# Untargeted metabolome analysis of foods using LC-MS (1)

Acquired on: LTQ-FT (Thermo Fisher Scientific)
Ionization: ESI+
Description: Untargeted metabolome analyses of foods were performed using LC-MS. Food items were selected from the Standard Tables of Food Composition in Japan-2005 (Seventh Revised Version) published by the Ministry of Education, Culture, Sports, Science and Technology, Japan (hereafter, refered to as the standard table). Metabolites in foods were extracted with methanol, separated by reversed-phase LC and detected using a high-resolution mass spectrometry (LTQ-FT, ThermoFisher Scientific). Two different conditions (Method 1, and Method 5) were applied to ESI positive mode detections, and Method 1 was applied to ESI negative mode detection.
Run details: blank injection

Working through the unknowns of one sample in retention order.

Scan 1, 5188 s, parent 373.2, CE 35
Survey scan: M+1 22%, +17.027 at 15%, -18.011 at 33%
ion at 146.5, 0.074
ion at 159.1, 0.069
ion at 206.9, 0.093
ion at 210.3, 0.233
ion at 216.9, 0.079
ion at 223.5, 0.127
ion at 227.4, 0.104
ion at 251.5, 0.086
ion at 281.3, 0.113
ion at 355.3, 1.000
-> Best ion formula, uncertain: C23H33O4+. This spectrum alone may not be enough to confirm it.

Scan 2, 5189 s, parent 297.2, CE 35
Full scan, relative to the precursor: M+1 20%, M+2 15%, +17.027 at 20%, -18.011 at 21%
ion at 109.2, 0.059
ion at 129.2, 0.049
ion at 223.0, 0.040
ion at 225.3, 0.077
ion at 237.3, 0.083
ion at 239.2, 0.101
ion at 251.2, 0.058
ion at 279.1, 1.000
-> Best ion formula, uncertain: C18H33O3+. This spectrum alone may not be enough to confirm it.

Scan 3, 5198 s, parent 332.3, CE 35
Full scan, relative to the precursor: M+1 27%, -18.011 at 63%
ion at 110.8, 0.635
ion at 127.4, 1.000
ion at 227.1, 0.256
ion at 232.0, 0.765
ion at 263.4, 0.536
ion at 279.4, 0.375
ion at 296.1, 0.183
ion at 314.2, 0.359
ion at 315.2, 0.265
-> Best ion formula, uncertain: C18H38NO4+. This spectrum alone may not be enough to confirm it.

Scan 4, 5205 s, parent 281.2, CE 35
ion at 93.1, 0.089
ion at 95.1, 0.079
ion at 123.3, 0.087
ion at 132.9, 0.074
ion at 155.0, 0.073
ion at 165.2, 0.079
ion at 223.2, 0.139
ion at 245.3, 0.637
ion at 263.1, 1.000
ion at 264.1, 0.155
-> Best ion formula, uncertain: C18H33O2+. This spectrum alone may not be enough to confirm it.

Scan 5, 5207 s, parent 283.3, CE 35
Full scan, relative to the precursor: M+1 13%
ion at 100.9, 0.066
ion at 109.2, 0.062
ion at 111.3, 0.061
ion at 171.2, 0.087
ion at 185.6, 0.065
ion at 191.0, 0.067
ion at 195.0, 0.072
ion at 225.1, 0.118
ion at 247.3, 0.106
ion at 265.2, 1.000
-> Best ion formula, uncertain: C18H35O2+. This spectrum alone may not be enough to confirm it.

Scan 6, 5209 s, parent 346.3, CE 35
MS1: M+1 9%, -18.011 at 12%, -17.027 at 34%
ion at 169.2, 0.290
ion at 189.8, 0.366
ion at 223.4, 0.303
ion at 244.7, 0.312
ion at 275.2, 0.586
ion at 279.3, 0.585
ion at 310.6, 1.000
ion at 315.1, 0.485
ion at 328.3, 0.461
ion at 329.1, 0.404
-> Best ion formula, uncertain: C18H36NO5+. This spectrum alone may not be enough to confirm it.

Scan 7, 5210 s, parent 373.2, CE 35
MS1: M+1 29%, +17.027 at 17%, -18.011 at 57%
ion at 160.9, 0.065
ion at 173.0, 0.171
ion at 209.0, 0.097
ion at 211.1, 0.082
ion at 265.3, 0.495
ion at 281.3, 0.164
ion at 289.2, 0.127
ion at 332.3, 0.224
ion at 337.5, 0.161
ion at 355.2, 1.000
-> Best ion formula, uncertain: C23H33O4+. This spectrum alone may not be enough to confirm it.

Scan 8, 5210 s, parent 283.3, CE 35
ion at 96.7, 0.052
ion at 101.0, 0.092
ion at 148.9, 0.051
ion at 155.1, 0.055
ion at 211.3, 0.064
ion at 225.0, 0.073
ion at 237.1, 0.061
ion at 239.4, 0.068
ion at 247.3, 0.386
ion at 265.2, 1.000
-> Best ion formula, uncertain: C18H35O2+. This spectrum alone may not be enough to confirm it.

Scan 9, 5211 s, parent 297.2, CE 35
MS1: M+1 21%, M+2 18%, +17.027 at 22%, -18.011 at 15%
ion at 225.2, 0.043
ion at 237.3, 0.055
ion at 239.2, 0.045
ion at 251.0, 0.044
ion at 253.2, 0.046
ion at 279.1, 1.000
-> Best ion formula, uncertain: C18H33O3+. This spectrum alone may not be enough to confirm it.

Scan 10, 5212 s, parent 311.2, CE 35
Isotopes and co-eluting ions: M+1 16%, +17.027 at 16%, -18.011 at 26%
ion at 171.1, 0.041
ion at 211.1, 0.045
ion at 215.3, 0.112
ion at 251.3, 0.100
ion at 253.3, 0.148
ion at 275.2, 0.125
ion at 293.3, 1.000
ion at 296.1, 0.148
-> Best ion formula, uncertain: C18H31O4+. This spectrum alone may not be enough to confirm it.

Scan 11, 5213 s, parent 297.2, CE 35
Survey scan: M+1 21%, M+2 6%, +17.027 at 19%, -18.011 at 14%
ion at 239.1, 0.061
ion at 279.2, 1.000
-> Best ion formula, uncertain: C18H33O3+. This spectrum alone may not be enough to confirm it.

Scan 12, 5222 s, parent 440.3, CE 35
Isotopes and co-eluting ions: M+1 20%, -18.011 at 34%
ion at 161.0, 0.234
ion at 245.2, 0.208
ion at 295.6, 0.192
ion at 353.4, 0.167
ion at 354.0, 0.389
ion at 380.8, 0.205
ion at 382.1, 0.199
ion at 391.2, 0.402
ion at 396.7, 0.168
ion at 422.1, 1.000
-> Best ion formula, uncertain: C20H42NO7S+. This spectrum alone may not be enough to confirm it.

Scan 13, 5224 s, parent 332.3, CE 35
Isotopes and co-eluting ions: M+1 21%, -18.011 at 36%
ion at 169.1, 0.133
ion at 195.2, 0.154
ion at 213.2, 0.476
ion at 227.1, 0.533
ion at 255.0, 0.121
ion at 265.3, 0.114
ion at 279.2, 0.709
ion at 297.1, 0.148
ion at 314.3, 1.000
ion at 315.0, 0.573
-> Best ion formula, uncertain: C18H38NO4+. This spectrum alone may not be enough to confirm it.

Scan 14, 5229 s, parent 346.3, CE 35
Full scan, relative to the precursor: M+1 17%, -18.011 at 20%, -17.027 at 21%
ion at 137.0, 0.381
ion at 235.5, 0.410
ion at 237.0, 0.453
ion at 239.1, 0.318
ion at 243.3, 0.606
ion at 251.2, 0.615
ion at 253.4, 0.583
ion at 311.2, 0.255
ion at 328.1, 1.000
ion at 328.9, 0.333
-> Best ion formula, uncertain: C18H36NO5+. This spectrum alone may not be enough to confirm it.

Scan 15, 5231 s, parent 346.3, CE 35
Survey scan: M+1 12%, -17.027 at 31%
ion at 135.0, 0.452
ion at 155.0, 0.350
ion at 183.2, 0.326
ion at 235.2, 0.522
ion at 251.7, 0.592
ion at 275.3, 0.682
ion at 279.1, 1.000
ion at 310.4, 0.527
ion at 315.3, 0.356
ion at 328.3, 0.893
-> Best ion formula, uncertain: C18H36NO5+. This spectrum alone may not be enough to confirm it.

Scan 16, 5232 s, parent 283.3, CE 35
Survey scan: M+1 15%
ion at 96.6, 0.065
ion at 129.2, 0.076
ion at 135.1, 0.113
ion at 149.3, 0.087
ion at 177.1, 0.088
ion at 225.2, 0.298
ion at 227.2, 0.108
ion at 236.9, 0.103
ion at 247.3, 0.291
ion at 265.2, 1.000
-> Best ion formula, uncertain: C18H35O2+. This spectrum alone may not be enough to confirm it.

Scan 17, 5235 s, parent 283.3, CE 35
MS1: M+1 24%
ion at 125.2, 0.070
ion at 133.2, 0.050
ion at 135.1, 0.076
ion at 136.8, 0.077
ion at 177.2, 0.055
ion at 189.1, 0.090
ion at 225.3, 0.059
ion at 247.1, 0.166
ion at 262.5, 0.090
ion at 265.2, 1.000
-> Best ion formula, uncertain: C18H35O2+. This spectrum alone may not be enough to confirm it.

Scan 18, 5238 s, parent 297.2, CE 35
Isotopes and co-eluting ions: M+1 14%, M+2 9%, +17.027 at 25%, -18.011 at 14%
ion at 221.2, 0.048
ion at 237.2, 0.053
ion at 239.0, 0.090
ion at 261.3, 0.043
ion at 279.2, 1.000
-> Best ion formula, uncertain: C18H33O3+. This scan alone may not settle the call.

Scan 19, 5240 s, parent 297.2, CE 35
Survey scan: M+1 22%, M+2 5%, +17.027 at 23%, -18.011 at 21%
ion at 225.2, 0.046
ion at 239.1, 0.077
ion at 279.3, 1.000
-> Best ion formula, uncertain: C18H33O3+. This scan alone may not settle the call.

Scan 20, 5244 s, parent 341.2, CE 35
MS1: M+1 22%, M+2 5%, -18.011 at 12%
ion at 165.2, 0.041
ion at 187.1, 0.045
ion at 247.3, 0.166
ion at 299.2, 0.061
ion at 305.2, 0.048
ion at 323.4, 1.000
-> Best ion formula, uncertain: C23H33O2+. This spectrum alone may not be enough to confirm it.

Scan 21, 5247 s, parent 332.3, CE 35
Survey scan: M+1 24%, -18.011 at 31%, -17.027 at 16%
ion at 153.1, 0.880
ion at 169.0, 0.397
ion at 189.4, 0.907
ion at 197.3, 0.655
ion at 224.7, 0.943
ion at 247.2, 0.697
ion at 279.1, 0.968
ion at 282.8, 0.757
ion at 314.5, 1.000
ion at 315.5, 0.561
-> Best ion formula, uncertain: C18H38NO4+. This spectrum alone may not be enough to confirm it.

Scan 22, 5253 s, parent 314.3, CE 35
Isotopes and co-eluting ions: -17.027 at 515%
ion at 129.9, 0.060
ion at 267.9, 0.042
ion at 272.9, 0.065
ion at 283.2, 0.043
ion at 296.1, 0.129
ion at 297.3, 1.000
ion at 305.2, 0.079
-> Best ion formula, uncertain: C18H36NO3+. Another ion of the same compound would help confirm this.

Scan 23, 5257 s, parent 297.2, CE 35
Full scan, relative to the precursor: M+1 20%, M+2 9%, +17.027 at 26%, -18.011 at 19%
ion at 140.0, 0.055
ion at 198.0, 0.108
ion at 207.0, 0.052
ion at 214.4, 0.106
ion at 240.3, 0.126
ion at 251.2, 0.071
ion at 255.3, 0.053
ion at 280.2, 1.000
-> Best ion formula, uncertain: C18H33O3+. This scan alone may not settle the call. Estimated probability 0.70.

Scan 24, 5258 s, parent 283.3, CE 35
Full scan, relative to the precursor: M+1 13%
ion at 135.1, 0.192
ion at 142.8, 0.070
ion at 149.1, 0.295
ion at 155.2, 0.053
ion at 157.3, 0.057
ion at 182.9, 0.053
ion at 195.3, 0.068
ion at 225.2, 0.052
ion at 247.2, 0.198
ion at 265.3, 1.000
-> Best ion formula, uncertain: C18H35O2+. This spectrum alone may not be enough to confirm it.

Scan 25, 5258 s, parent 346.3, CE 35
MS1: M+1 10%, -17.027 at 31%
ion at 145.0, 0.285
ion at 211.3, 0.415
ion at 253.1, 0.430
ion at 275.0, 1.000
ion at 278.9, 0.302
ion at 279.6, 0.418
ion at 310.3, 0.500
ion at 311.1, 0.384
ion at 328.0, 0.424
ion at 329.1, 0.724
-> Best ion formula, uncertain: C18H36NO5+. This spectrum alone may not be enough to confirm it.

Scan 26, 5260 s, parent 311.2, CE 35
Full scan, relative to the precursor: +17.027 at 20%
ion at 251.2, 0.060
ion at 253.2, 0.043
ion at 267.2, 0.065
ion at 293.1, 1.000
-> Best ion formula, uncertain: C18H31O4+. This spectrum alone may not be enough to confirm it.

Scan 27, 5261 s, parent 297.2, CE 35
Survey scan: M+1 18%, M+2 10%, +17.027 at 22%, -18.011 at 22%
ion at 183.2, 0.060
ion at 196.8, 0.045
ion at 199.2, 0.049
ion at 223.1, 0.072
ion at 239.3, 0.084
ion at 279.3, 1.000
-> Best ion formula, uncertain: C18H33O3+. This scan alone may not settle the call.

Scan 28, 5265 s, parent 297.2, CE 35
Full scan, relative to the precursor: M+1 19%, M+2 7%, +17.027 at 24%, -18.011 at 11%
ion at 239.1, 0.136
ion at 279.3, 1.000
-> Best ion formula, uncertain: C18H33O3+. This scan alone may not settle the call.

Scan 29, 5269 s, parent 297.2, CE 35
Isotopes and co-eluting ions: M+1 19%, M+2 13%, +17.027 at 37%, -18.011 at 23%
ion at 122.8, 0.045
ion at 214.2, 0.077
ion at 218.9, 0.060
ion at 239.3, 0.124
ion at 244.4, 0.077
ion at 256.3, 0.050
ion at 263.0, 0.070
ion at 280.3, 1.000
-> Best ion formula, uncertain: C18H33O3+. This scan alone may not settle the call.

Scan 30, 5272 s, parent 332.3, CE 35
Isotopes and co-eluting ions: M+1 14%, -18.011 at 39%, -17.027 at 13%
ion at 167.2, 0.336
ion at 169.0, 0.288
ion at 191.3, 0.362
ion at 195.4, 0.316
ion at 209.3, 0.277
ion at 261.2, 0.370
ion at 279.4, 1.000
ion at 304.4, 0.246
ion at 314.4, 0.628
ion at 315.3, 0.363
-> Best ion formula, uncertain: C18H38NO4+. This spectrum alone may not be enough to confirm it.

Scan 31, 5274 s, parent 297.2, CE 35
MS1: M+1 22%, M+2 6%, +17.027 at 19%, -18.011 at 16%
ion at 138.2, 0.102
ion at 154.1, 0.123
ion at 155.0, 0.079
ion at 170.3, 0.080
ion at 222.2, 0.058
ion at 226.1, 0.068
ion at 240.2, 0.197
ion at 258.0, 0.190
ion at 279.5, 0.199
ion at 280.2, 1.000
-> Best ion formula, uncertain: C18H33O3+. This scan alone may not settle the call.

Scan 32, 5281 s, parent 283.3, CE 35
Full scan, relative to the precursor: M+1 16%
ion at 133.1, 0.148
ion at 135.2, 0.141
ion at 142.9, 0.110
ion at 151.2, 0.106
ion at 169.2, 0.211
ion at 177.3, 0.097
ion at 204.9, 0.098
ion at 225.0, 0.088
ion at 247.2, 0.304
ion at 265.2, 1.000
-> Best ion formula, uncertain: C18H35O2+. This spectrum alone may not be enough to confirm it.

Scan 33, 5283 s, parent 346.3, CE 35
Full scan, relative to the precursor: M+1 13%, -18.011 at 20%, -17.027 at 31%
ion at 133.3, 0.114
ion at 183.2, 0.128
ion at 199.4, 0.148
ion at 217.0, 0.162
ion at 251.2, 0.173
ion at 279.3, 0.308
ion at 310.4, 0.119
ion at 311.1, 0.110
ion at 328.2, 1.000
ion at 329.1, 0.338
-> Best ion formula, uncertain: C18H36NO5+. This spectrum alone may not be enough to confirm it.

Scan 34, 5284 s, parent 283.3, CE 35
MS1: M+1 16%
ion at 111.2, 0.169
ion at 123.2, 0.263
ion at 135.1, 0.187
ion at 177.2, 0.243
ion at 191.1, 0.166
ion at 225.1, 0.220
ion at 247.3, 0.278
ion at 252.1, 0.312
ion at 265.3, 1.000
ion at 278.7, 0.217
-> Best ion formula, uncertain: C18H35O2+. This spectrum alone may not be enough to confirm it.
